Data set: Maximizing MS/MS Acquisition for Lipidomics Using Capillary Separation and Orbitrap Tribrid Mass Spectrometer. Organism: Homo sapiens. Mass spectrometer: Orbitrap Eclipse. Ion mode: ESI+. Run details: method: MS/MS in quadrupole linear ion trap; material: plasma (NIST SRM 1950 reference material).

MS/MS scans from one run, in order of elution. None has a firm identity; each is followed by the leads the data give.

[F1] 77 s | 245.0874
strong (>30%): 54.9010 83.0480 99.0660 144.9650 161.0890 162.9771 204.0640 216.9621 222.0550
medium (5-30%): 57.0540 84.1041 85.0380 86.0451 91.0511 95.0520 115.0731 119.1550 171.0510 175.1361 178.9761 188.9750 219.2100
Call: No confident formula. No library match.

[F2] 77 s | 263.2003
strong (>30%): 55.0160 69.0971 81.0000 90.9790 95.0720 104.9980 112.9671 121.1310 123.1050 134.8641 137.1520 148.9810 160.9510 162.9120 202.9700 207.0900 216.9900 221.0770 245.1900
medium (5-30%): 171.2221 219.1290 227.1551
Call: Best ion formula, uncertain: C17H27O2+. Much of the strong signal is not assigned to this ion.

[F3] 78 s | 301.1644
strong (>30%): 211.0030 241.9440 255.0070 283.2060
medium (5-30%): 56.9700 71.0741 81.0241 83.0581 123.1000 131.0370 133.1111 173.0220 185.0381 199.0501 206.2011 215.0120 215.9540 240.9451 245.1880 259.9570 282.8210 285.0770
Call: No confident formula. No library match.

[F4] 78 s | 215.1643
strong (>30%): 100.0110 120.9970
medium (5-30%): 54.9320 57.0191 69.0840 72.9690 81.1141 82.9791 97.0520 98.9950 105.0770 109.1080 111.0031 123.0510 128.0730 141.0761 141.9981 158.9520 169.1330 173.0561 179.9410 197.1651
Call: No confident formula. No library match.

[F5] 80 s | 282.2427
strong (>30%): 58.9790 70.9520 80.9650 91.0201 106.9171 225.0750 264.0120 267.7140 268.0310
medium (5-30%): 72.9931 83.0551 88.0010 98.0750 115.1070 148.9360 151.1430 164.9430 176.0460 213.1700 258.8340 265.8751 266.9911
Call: Best ion formula, uncertain: C17H32NO2+.

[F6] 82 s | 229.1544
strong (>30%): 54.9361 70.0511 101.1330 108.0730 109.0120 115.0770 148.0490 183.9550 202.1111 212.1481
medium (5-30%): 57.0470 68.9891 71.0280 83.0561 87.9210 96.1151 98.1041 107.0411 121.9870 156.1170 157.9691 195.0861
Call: Best ion formula, uncertain: C11H21N2O3+. A better scan would help confirm this. Much of the strong signal is not assigned to this ion.

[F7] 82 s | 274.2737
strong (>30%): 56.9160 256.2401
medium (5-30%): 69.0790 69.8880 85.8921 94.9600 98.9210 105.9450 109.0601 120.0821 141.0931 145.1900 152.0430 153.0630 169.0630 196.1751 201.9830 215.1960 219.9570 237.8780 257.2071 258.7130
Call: Best ion formula, uncertain: C16H36NO2+.

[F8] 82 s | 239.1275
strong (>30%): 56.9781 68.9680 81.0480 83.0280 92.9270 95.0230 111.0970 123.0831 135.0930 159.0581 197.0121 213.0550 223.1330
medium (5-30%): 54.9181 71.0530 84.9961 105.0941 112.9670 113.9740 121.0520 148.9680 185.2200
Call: No confident formula. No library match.

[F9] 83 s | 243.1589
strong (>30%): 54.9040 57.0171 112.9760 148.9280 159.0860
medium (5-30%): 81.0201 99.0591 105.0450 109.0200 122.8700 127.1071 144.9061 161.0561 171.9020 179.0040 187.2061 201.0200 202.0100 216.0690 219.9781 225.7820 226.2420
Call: No confident formula. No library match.

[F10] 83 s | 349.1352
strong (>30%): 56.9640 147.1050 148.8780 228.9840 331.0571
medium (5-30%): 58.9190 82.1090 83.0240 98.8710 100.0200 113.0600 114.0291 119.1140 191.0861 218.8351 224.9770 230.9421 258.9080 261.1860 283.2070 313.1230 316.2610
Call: No confident formula. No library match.

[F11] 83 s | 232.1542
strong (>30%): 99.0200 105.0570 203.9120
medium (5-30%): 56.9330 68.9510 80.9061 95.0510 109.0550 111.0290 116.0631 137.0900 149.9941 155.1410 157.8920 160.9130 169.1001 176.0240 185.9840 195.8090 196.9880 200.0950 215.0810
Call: Best ion formula, uncertain: C11H22NO4+. Much of the strong signal is not assigned to this ion.

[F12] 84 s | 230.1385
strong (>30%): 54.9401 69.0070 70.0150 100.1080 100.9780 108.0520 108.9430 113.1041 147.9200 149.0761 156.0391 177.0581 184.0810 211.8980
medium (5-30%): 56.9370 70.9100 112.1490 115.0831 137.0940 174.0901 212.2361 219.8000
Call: Best ion formula, uncertain: C11H20NO4+. Much of the strong signal is not assigned to this ion.

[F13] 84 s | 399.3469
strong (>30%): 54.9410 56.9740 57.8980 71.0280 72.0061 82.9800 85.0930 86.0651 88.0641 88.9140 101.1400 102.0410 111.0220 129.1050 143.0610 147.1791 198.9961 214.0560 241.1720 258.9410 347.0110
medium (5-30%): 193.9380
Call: Best ion formula, uncertain: C24H47O4+. Much of the strong signal is not assigned to this ion.

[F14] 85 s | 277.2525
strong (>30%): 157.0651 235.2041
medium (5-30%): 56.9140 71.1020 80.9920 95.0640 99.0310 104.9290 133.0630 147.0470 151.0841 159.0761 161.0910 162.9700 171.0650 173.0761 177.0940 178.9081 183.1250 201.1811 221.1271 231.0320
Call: Best ion formula, uncertain: C19H33O+.

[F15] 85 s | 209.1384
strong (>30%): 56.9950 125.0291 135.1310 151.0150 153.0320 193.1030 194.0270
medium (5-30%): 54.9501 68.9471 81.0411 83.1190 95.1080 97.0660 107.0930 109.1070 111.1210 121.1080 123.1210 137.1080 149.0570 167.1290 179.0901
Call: Best ion formula, uncertain: C9H21O5+.

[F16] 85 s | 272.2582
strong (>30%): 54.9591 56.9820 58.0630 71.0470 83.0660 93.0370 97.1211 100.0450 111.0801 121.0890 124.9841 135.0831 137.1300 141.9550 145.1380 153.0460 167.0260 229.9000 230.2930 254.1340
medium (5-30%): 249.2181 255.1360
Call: Best ion formula, uncertain: C16H34NO2+. Much of the strong signal is not assigned to this ion.

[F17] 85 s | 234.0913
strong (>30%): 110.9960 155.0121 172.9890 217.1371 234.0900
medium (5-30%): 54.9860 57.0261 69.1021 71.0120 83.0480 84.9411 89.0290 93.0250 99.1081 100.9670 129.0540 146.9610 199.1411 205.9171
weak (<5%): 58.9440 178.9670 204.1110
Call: No confident formula. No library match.

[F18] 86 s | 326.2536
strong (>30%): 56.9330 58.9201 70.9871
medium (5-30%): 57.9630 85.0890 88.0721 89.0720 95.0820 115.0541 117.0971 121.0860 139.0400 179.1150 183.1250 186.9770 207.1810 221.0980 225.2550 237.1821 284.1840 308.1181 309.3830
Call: No confident formula. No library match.

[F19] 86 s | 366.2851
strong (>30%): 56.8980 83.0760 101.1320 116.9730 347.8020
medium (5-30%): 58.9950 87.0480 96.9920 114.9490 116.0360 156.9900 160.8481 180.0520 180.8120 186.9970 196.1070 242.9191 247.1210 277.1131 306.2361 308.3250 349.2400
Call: Best ion formula, uncertain: C18H40NO6+. Much of the strong signal is not assigned to this ion.

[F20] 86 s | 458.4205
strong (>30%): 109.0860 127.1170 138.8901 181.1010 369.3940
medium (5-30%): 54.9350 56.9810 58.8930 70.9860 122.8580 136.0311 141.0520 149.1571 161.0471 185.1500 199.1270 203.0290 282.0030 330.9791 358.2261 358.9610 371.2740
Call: Best ion formula, uncertain: C27H56NO4+. Much of the strong signal is not assigned to this ion.

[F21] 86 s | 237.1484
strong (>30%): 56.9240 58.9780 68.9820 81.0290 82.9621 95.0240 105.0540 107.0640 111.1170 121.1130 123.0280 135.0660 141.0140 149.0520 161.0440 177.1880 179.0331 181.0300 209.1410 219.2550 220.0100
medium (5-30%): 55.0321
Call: Best ion formula, uncertain: C14H21O3+. Much of the strong signal is not assigned to this ion.

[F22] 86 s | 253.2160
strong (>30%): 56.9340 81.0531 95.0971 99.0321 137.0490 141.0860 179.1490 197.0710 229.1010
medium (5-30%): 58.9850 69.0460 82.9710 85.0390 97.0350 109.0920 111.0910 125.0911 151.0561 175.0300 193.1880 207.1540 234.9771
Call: No confident formula. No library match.
